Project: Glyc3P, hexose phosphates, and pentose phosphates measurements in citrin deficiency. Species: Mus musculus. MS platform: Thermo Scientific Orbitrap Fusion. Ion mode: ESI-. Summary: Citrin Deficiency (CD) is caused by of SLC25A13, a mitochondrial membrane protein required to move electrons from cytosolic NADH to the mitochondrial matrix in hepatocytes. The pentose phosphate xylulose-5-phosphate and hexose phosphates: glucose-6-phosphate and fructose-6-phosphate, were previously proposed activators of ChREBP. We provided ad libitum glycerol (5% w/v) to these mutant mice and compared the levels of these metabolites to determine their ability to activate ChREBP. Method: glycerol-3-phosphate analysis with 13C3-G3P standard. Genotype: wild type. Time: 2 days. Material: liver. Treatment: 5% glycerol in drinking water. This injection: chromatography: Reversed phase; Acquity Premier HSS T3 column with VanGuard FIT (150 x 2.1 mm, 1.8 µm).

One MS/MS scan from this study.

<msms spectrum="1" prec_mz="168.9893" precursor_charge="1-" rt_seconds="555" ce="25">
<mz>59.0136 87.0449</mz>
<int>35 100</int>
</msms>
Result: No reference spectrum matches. No confident formula.
